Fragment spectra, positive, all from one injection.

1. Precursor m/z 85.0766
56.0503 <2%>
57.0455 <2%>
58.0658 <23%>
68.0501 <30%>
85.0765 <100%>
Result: C4H9N2+; most likely C4H8N2 as [M+H]+. No structure assigned. RT = 714 s.
Peak assignments: 56.0503: C3H6N+ (loss of CH3N); 57.0455: C2H5N2+ (loss of C2H4); 58.0658: C3H8N+ (loss of HCN); 68.0501: C4H6N+ (loss of NH3); 85.0765: precursor
Possible structures for C4H8N2 [M+H]+ (probability): 4-aminobutanenitrile, N#CCCCN (0.06); 2-methylpropane-1,3-diimine, CC(C=N)C=N (0.04); none of these (0.90)

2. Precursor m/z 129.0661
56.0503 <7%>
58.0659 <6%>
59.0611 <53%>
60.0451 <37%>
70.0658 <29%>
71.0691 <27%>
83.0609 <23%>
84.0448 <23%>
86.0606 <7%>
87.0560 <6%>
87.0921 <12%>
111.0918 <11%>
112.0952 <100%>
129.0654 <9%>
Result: Composition C5H9N2O2+; not identified further. RT = 707 s.
Peak assignments: 56.0503: C3H6N+ (loss of C2H3NO2); 58.0659: C3H8N+ (loss of C2HNO2); 59.0611: C2H7N2+ (loss of C3H2O2); 60.0451: C2H6NO+ (loss of C3H3NO); 70.0658: C4H8N+ (loss of CHNO2); 83.0609: C4H7N2+ (loss of CH2O2); 84.0448: C4H6NO+ (loss of CH3NO); 86.0606: C4H8NO+ (loss of HNCO); 87.0560: C3H7N2O+ (loss of C2H2O); 129.0654: precursor

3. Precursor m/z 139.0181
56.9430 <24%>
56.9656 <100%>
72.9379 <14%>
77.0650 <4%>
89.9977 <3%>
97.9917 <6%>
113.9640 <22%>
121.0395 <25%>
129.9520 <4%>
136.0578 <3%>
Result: Reads as calcium adduct ion (CaC4H7N2O+). RT = 732 s

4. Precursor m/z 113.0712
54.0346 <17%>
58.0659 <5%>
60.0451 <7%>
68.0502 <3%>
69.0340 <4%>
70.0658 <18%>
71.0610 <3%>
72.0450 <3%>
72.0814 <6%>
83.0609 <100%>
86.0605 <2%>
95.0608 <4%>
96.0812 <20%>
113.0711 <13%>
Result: C5H9N2O+; most likely C5H8N2O as [M+H]+. No structure assigned. RT = 712 s.
Peak assignments: 54.0346: C3H4N+ (loss of C2H5NO); 58.0659: C3H8N+ (loss of C2HNO); 60.0451: C2H6NO+ (loss of C3H3N); 70.0658: C4H8N+ (loss of HNCO); 83.0609: C4H7N2+ (loss of CH2O); 95.0608: C5H7N2+ (loss of H2O); 113.0711: precursor

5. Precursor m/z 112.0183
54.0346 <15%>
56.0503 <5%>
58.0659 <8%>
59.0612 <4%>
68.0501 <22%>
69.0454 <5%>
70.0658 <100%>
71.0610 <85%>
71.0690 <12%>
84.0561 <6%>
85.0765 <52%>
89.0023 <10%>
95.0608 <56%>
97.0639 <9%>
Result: Formula: undetermined. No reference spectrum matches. RT = 707 s

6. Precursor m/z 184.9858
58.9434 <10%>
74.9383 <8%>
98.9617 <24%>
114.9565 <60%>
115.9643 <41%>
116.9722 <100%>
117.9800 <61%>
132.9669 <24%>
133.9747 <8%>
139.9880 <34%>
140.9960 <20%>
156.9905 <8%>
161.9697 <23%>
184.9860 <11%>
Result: Likely inorganic or metal-containing ion. RT = 720 s

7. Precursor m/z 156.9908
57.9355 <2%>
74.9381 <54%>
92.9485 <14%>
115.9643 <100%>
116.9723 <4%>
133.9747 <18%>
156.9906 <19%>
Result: Likely inorganic or metal-containing ion. RT = 728 s

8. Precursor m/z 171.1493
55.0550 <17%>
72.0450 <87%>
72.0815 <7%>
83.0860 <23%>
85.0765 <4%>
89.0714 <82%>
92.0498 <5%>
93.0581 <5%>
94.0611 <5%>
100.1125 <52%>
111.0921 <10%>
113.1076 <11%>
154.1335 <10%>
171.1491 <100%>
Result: C9H19N2O+; most likely C9H18N2O as [M+H]+. No structure assigned. RT = 707 s.
Peak assignments: 55.0550: C4H7+ (loss of C5H12N2O); 72.0450: C3H6NO+ (loss of C6H13N); 72.0815: C4H10N+ (loss of C5H9NO); 83.0860: C6H11+ (loss of C3H8N2O); 85.0765: C4H9N2+ (loss of C5H10O); 89.0714: C3H9N2O+ (loss of C6H10); 92.0498: C6H6N+ (loss of C3H13NO); 100.1125: C6H14N+ (loss of C3H5NO); 111.0921: C6H11N2+ (loss of C3H8O); 113.1076: C6H13N2+ (loss of C3H6O); 171.1491: precursor

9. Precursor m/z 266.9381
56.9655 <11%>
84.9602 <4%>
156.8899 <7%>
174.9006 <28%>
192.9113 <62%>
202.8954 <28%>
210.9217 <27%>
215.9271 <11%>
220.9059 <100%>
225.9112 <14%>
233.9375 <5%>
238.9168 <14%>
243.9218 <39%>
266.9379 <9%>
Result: Likely inorganic or metal-containing ion. RT = 732 s

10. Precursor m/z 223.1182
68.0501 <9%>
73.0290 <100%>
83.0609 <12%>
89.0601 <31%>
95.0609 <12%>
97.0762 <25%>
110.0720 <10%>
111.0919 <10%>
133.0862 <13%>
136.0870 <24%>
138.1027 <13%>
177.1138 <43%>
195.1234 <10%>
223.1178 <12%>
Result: Likely 2-[2-[2-(2-hydroxyethoxy)ethoxy]ethoxy]ethyl formate, O=COCCOCCOCCOCCO (C9H18O6, [M+H]+). RT = 704 s.
Peak assignments: 73.0290: C3H5O2+ (loss of C6H14O4); 89.0601: C4H9O2+ (piece *CCOCCO); 133.0862: C6H13O3+ (piece *CCOCCOCCO); 195.1234: C8H19O5+ (loss of CO); 223.1178: precursor
Possible structures for C9H18O6 [M+H]+ (probability): 2-[2-[2-(2-hydroxyethoxy)ethoxy]ethoxy]ethyl formate, O=COCCOCCOCCOCCO (0.75); none of these (0.25)

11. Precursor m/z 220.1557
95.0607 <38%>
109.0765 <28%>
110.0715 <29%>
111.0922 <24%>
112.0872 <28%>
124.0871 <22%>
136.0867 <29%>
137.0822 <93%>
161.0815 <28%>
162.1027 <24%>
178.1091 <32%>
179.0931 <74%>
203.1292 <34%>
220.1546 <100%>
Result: Precursor loses NH3 to 203.1292, C3H6 to 178.1091, C3H9N to 161.0815. Fragments with one fitting formula: 162.1027 C9H12N3+, 136.0867 C7H10N3+, 124.0871 C6H10N3+, 112.0872 C5H10N3+, 111.0922 C6H11N2+, 110.0715 C5H8N3+, 109.0765 C6H9N2+, 95.0607 C5H7N2+. Commonly read as 110.0715 (histidine immonium), though other structures fit. Formula: undetermined. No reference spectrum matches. RT = 708 s

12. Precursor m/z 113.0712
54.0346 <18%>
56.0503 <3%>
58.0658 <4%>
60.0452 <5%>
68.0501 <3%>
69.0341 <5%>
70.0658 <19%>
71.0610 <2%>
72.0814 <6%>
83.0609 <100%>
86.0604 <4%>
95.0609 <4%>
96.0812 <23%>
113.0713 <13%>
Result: C5H9N2O+; most likely C5H8N2O as [M+H]+. No structure assigned. RT = 702 s.
Peak assignments: 54.0346: C3H4N+ (loss of C2H5NO); 60.0452: C2H6NO+ (loss of C3H3N); 69.0341: C4H5O+ (loss of CH4N2); 70.0658: C4H8N+ (loss of HNCO); 83.0609: C4H7N2+ (loss of CH2O); 95.0609: C5H7N2+ (loss of H2O); 113.0713: precursor
Possible structures for C5H8N2O [M+H]+ (probability): 2H-pyrimidin-1-ylmethanol, OCN1C=CC=NC1 (0.13); none of these (0.87)

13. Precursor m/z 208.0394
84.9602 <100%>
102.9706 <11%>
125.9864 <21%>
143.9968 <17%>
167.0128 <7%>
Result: Reads as calcium adduct ion (CaC7H10N3O2+). RT = 730 s

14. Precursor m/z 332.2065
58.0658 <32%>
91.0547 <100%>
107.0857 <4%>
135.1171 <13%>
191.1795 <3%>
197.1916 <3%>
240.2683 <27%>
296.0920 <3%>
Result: Formula candidates: C16H30NO6+ 0.77. If C16H30NO6+: assigned ions: 135.1171 C10H15+, 107.0857 C8H11+, 91.0547 C7H7+, 58.0658 C3H8N+. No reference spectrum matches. RT = 700 s

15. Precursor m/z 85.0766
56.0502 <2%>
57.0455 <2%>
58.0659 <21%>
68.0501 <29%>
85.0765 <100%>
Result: C4H9N2+; most likely C4H8N2 as [M+H]+. No structure assigned. RT = 701 s.
Peak assignments: 56.0502: C3H6N+ (loss of CH3N); 57.0455: C2H5N2+ (loss of C2H4); 58.0659: C3H8N+ (loss of HCN); 68.0501: C4H6N+ (loss of NH3); 85.0765: precursor
Possible structures for C4H8N2 [M+H]+ (probability): 4-aminobutanenitrile, N#CCCCN (0.06); 2-methylpropane-1,3-diimine, CC(C=N)C=N (0.04); none of these (0.90)

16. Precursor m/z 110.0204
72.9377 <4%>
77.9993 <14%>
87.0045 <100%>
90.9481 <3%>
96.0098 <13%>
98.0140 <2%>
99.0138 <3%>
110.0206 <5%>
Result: Reads as magnesium adduct ion (MgC2H4N3O+). This scan alone may not settle the call. RT = 731 s

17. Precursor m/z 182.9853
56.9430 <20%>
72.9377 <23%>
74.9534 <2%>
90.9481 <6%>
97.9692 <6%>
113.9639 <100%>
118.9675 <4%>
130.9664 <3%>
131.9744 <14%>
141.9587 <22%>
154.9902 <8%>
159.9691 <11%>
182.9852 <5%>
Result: Likely inorganic or metal-containing ion. RT = 733 s

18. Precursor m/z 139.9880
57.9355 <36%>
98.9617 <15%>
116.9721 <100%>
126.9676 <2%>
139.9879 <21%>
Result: Likely inorganic or metal-containing ion. RT = 728 s

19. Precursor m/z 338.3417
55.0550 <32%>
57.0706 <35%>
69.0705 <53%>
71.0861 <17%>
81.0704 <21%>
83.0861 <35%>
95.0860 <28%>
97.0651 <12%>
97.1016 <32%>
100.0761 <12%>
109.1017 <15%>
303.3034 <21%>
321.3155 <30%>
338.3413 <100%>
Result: C22H44NO+; most likely C22H43NO as [M+H]+. No structure assigned. Likely class: Fatty Acyls. RT = 709 s.
Peak assignments: 55.0550: C4H7+; 57.0706: C4H9+; 69.0705: C5H9+; 71.0861: C5H11+; 81.0704: C6H9+; 83.0861: C6H11+; 95.0860: C7H11+; 97.0651: C6H9O+; 97.1016: C7H13+; 100.0761: C5H10NO+; 109.1017: C8H13+; 321.3155: C22H41O+ (loss of NH3); 338.3413: precursor

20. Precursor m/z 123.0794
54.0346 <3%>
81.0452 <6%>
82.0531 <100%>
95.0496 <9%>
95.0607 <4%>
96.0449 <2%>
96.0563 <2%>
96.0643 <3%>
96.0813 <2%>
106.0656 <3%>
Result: Fragments with one fitting formula: 95.0496 C6H7O+, 81.0452 C4H5N2+. Formula: undetermined. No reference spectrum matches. RT = 721 s

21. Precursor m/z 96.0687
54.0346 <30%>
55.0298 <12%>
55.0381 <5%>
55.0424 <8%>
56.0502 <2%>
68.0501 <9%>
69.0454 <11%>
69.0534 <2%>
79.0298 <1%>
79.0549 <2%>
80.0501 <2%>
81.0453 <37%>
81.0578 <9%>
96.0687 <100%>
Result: Fragments with one fitting formula: 81.0453 C4H5N2+, 80.0501 C5H6N+, 69.0454 C3H5N2+, 68.0501 C4H6N+, 55.0298 C2H3N2+, 54.0346 C3H4N+. Formula: undetermined. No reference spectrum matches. RT = 709 s

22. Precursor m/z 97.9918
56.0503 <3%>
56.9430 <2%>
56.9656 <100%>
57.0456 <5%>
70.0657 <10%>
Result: Likely inorganic or metal-containing ion. This scan alone may not settle the call. RT = 734 s

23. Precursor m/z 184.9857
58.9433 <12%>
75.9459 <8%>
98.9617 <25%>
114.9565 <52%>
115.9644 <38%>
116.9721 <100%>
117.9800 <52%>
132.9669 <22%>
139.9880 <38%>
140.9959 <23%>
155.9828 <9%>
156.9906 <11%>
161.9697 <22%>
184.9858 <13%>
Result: Likely inorganic or metal-containing ion. RT = 698 s

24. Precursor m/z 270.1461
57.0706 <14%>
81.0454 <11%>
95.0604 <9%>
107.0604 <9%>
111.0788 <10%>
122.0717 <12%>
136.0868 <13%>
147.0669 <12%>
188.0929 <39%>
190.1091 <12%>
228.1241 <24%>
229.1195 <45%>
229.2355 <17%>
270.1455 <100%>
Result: Fragments with one fitting formula: 147.0669 C7H7N4+, 136.0868 C7H10N3+, 122.0717 C6H8N3+, 107.0604 C6H7N2+, 95.0604 C5H7N2+, 81.0454 C4H5N2+, 57.0706 C4H9+. Formula candidates: C13H16N7+ 0.45. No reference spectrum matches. RT = 710 s

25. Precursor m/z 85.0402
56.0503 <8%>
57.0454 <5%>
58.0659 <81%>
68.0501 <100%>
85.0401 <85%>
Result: Tentative composition C3H5N2O+. This scan alone may not settle the call. RT = 701 s

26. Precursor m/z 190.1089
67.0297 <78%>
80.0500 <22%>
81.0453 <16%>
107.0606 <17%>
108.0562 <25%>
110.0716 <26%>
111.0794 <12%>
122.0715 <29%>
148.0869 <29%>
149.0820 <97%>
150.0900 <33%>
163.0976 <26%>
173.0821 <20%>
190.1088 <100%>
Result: Composition C9H12N5+; not identified further. This scan alone may not settle the call. RT = 706 s.
Peak assignments: 67.0297: C3H3N2+ (loss of C6H9N3); 80.0500: C5H6N+ (loss of C4H6N4); 81.0453: C4H5N2+ (loss of C5H7N3); 107.0606: C6H7N2+ (loss of C3H5N3); 108.0562: C5H6N3+ (loss of C4H6N2); 110.0716: C5H8N3+ (loss of C4H4N2); 122.0715: C6H8N3+ (loss of C3H4N2); 148.0869: C8H10N3+ (loss of CH2N2); 149.0820: C7H9N4+ (loss of C2H3N); 150.0900: C7H10N4+•; 163.0976: C8H11N4+ (loss of HCN); 173.0821: C9H9N4+ (loss of NH3); 190.1088: precursor

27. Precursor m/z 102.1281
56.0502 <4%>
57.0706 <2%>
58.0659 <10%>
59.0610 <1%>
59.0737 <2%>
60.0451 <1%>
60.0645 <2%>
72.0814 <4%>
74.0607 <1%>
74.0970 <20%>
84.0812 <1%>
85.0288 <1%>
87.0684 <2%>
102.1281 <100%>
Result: Likely Triethylamine, CCN(CC)CC (C6H15N, [M+H]+). Likely class: Organonitrogen compounds. RT = 708 s.
Peak assignments: 57.0706: C4H9+ (loss of C2H7N); 58.0659: C3H8N+ (loss of C3H8); 72.0814: C4H10N+ (loss of C2H6); 74.0970: C4H12N+ (loss of C2H4); 102.1281: precursor
Possible structures for C6H15N [M+H]+ (probability): Triethylamine, CCN(CC)CC (0.75); none of these (0.25)

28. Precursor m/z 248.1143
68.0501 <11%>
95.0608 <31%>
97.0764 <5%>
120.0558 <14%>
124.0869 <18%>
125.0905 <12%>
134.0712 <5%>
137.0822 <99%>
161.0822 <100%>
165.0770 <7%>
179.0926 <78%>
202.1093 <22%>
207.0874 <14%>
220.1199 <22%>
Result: Tentative composition C11H14N5O2+. RT = 697 s.
Peak assignments: 68.0501: C4H6N+ (loss of C7H8N4O2); 95.0608: C5H7N2+ (loss of C6H7N3O2); 97.0764: C5H9N2+ (loss of C6H5N3O2); 120.0558: C6H6N3+ (loss of C5H8N2O2); 124.0869: C6H10N3+ (loss of C5H4N2O2); 134.0712: C7H8N3+ (loss of C4H6N2O2); 137.0822: C6H9N4+ (loss of C5H5NO2); 161.0822: C8H9N4+ (loss of C3H5NO2); 165.0770: C7H9N4O+ (loss of C4H5NO); 179.0926: C8H11N4O+ (loss of C3H3NO); 202.1093: C10H12N5+ (loss of CH2O2); 207.0874: C9H11N4O2+ (loss of C2H3N); 220.1199: C10H14N5O+ (loss of CO)

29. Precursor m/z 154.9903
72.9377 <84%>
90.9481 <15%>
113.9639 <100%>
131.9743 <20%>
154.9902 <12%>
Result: Likely inorganic or metal-containing ion. RT = 733 s

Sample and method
Acquired on: Q Exactive
Run type: pooled QC
Method: polar C18, positive mode, Q Exactive
Project: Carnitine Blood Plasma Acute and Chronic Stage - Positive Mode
